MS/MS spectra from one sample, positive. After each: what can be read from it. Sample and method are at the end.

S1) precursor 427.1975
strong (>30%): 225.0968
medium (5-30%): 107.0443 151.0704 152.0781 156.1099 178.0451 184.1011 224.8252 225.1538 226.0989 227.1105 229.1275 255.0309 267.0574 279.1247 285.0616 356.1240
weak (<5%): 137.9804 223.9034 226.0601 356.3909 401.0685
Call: Tentatively Dinotefuran, CNC(=NCC1CCOC1)N[N+](=O)[O-] or a related isomer (C7H14N4O3, [2M+Na]+). This ion alone may not settle the call. tR 86 s.
Annotated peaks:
- 279.1247 = C7H20N4NaO6+
- 255.0309 = C6H8N4NaO6+
- 156.1099 = C5H15N3NaO+
- 107.0443 = C2H7N2O3+

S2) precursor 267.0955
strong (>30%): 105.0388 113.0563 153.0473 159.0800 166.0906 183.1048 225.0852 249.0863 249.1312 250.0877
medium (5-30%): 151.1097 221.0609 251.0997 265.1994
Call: Precursor loses H2O to 249.0863, C2H2O to 225.0852. tR 88 s.

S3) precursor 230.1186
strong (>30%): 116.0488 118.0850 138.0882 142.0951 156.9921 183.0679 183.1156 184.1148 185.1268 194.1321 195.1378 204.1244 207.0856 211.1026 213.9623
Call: Best ion formula, uncertain: C10H17N2O4+. What was isolated is the M+1 isotope of that ion. tR 89 s.

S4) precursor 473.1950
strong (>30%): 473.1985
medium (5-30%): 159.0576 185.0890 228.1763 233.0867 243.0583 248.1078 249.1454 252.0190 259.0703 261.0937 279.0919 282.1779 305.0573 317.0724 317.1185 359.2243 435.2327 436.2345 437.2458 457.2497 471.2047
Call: Best ion formula, uncertain: C20H34NaO11+. This ion alone may not settle the call. tR 209 s.

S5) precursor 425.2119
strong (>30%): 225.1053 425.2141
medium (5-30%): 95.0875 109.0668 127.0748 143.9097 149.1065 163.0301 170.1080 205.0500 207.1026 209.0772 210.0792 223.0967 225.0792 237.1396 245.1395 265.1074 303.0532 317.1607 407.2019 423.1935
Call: Precursor loses H2O to 407.2019. tR 233 s.

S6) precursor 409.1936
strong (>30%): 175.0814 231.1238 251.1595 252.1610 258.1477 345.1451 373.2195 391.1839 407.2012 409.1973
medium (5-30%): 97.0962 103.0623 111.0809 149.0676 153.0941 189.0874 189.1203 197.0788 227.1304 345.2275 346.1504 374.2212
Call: Precursor loses H2O to 391.1839, HCl to 373.2195. tR 233 s.

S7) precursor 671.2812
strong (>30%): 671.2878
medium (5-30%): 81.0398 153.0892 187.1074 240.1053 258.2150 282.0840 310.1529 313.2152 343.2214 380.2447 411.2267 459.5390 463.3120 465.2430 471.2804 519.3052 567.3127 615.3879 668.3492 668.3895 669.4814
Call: Best ion formula, uncertain: C30H48NaO15+. This ion alone may not settle the call. tR 288 s.

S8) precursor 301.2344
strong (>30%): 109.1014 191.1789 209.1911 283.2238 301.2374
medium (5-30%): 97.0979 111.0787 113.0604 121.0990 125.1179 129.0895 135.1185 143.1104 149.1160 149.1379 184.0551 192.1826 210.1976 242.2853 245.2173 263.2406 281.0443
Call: Likely the lipid MG 14:1 (C17H32O4, [M+H]+). tR 360 s.
Annotated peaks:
- 301.2374 = C17H33O4+ precursor
- 283.2238 = C17H31O3+ (H2O lost)
- 209.1911 = C14H25O+ (C3H8O3 lost)
- 191.1789 = C14H23+
- 149.1160 = C7H17O3+
- 135.1185 = C10H15+
- 129.0895 = C7H13O2+
- 113.0604 = C6H9O2+
- 111.0787 = C7H11O+
- 109.1014 = C8H13+

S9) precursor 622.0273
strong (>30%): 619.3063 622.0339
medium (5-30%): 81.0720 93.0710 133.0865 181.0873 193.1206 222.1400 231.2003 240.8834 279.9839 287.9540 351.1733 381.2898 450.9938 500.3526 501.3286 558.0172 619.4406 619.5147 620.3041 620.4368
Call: Precursor loses CH2O2 + H2O to 558.0172. Fragments with one fitting formula: 93.0710 C7H9+. tR 387 s.

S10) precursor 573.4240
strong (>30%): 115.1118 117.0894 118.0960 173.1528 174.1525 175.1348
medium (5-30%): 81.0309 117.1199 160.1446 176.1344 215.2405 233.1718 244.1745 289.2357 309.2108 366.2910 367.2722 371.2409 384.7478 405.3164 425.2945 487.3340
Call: Fragments with one fitting formula: 160.1446 C7H18N3O+, 118.0960 C4H12N3O+. tR 548 s.

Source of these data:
Organism: Homo sapiens
Mass spectrometer: maXis
Preparation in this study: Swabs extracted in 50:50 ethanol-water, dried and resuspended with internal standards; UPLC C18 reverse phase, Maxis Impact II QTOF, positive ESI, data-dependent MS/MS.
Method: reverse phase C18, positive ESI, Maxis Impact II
Time: Week 3
Material: skin swab, chest
Clinical group: healthy
Title: Lululemon clothes study
Repository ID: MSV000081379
